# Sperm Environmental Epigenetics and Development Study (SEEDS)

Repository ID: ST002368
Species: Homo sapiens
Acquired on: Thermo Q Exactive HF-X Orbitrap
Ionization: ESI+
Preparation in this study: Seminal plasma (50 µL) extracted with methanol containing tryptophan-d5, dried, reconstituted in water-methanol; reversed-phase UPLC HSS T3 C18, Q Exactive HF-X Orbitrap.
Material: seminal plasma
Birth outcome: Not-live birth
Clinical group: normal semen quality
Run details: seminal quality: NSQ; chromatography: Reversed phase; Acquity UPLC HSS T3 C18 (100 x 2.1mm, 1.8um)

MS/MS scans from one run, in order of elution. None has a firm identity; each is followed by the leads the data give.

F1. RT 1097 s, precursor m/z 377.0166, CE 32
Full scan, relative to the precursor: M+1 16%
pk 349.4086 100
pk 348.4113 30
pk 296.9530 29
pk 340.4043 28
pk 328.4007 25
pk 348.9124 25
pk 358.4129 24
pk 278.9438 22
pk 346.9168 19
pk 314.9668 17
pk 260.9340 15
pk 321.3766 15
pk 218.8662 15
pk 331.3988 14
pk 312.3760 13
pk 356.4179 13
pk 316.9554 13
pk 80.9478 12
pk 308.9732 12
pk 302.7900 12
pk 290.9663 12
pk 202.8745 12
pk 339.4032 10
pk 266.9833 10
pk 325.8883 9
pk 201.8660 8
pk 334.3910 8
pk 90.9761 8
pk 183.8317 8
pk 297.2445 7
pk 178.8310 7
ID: Likely inorganic or metal-containing ion. A better scan would help confirm this.

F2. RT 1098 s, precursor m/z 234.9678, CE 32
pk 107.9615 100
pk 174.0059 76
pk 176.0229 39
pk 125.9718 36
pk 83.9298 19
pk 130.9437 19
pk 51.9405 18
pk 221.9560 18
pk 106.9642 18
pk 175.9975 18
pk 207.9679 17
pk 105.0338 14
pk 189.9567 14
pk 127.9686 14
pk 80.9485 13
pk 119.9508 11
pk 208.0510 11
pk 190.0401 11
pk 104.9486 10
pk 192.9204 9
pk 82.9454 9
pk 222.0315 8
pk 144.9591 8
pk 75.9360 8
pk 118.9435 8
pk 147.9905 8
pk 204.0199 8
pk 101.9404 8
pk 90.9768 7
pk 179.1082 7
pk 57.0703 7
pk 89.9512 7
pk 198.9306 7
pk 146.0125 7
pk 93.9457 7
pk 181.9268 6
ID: Likely inorganic or metal-containing ion.

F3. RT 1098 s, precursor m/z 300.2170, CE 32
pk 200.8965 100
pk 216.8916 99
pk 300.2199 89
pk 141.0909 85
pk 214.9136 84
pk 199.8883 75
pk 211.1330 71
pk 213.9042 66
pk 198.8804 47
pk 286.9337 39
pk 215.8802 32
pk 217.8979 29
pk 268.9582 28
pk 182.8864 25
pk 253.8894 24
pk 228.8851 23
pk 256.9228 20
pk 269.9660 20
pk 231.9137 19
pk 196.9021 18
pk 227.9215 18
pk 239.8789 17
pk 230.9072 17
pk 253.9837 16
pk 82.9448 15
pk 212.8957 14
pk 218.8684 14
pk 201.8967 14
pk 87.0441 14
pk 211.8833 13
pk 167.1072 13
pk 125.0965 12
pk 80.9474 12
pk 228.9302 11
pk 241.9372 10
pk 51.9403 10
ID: Small ions: 167.1072 C10H15O2+, 141.0909 C8H13O2+, 125.0965 C8H13O+, 87.0441 C4H7O2+. No formula scored well. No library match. The spectrum may be mixed.

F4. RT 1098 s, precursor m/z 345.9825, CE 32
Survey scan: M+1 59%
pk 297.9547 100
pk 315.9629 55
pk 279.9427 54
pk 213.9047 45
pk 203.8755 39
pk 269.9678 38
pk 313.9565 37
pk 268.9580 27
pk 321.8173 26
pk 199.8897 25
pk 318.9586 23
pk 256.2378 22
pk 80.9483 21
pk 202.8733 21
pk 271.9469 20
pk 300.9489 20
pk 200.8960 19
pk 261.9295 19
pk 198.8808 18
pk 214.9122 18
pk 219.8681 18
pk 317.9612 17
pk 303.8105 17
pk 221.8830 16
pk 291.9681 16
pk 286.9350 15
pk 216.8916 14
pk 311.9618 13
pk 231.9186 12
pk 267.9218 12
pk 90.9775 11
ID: Likely inorganic or metal-containing ion.

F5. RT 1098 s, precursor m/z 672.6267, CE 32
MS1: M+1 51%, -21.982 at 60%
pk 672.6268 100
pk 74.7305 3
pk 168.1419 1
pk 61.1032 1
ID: Ion formula C42H83NNaO3+; adduct and structure open. Another ion of the same compound would help confirm this.

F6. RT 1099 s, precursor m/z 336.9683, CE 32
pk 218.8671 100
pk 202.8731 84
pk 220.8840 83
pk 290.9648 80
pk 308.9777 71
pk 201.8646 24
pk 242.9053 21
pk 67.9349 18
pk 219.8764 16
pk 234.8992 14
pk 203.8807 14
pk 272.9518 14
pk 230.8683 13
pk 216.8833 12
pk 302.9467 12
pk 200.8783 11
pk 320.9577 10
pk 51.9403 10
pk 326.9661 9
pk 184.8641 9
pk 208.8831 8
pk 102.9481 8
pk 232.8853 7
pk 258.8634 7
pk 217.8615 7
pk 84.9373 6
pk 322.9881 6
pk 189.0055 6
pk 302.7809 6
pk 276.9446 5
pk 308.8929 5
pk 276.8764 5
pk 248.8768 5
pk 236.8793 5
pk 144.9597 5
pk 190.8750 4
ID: Likely inorganic or metal-containing ion. The spectrum may be mixed.

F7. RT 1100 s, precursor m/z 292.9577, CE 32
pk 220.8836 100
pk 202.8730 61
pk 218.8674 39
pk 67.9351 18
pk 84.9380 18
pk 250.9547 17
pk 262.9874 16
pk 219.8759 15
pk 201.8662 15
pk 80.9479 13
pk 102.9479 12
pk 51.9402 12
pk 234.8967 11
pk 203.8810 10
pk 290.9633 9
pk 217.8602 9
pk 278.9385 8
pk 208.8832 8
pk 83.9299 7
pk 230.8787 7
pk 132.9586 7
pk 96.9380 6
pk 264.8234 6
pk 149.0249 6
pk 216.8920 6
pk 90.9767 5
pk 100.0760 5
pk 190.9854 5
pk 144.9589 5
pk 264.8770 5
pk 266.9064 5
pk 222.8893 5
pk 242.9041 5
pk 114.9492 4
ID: Likely inorganic or metal-containing ion. The spectrum may be mixed.

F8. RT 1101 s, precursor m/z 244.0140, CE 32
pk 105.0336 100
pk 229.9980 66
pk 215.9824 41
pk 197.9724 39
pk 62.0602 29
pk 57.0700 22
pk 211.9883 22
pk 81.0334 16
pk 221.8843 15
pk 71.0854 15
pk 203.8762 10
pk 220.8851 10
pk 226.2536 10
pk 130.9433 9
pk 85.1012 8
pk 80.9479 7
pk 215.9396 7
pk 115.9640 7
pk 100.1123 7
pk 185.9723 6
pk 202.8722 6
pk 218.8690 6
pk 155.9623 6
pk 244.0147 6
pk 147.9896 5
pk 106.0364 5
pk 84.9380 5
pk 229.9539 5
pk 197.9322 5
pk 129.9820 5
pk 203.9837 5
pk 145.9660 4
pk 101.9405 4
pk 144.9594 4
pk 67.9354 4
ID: Losses from the precursor: C2H4 to 215.9824, C2H6O to 197.9724. Small ions: 62.0602 C2H8NO+. No formula scored well. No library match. The spectrum may be mixed.

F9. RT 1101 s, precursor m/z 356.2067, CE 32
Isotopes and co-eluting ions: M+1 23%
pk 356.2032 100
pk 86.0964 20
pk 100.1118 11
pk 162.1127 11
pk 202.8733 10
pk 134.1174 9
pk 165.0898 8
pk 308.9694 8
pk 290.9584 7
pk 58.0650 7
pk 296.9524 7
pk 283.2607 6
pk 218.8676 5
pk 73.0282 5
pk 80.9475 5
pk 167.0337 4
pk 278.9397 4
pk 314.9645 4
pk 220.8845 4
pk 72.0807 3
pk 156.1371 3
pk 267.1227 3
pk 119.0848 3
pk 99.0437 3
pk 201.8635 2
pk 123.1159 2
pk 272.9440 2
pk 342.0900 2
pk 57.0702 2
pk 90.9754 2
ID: Small ions: 162.1127 C7H16NO3+, 134.1174 C6H16NO2+, 100.1118 C6H14N+, 86.0964 C5H12N+, 73.0282 C3H5O2+, 72.0807 C4H10N+, 58.0650 C3H8N+, 57.0702 C4H9+. Possible markers: 86.0964 (leucine or isoleucine immonium). Tentative formulas, best first: C18H30NO6+ (44% of fragment height). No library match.

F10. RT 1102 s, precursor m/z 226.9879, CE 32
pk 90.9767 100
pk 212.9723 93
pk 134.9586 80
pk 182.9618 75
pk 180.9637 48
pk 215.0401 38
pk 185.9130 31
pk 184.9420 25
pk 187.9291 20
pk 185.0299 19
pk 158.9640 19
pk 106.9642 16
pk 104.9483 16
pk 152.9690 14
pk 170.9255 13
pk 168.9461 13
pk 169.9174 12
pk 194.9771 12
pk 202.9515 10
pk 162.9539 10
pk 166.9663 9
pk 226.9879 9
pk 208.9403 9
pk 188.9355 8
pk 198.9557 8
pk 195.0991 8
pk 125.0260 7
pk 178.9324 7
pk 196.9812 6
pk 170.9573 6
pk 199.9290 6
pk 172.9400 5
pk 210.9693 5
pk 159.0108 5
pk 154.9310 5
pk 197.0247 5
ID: Likely inorganic or metal-containing ion. The spectrum may be mixed.

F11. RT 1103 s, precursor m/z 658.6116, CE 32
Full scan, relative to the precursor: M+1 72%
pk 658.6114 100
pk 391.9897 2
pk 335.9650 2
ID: Ion formula C41H81NNaO3+; adduct and structure open. Another ion of the same compound would help confirm this.

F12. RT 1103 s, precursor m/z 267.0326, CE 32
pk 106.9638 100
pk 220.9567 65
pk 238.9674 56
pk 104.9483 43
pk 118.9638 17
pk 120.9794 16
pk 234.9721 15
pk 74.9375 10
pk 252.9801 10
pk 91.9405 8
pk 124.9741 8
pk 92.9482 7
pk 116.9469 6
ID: Likely inorganic or metal-containing ion. The spectrum may be mixed.

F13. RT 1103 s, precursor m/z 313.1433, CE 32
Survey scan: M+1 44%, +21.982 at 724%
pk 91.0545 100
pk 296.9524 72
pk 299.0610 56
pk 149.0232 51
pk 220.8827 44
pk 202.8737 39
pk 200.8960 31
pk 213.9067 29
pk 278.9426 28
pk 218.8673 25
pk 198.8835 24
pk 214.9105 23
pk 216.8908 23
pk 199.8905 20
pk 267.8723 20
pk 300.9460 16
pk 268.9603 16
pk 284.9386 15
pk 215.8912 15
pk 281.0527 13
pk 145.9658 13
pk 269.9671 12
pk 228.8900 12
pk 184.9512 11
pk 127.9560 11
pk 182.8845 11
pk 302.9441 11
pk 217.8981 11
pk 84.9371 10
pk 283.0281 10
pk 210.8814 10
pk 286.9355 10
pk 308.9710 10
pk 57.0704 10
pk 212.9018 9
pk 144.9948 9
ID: Small ions: 91.0545 C7H7+, 57.0704 C4H9+. Possible markers: 91.0545 (benzyl or tropylium). No formula scored well. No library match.

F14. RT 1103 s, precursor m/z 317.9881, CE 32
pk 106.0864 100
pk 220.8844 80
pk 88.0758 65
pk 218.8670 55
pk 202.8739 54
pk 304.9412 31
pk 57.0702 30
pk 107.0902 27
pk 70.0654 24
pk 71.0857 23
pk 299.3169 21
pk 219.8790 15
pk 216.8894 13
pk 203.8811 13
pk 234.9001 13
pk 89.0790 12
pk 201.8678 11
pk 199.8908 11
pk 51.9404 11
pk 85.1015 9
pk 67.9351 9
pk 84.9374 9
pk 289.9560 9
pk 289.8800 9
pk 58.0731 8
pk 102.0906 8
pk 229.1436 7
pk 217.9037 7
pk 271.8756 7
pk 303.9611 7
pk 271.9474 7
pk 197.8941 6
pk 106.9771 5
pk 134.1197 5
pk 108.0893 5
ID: Likely inorganic or metal-containing ion. The spectrum may be mixed.

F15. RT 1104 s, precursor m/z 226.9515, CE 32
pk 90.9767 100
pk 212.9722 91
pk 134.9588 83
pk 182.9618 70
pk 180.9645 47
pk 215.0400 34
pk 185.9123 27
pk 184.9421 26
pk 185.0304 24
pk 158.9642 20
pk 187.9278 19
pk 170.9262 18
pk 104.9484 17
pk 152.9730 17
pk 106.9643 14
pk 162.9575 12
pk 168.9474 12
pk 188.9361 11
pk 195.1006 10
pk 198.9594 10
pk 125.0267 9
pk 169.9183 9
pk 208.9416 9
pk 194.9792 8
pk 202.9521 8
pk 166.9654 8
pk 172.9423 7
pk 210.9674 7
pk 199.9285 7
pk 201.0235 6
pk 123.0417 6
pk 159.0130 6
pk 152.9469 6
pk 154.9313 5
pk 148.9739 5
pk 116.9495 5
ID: Likely inorganic or metal-containing ion. The spectrum may be mixed.

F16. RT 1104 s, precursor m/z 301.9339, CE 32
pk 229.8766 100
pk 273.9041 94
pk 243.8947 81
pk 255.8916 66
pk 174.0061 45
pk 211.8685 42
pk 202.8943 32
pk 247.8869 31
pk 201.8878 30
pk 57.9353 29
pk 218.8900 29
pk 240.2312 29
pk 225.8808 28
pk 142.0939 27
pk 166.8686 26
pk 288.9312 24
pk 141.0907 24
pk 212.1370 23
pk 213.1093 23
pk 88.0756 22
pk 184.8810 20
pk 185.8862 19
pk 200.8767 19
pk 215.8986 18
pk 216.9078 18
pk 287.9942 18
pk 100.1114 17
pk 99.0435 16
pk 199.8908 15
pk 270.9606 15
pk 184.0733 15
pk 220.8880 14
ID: Likely inorganic or metal-containing ion. The spectrum may be mixed.
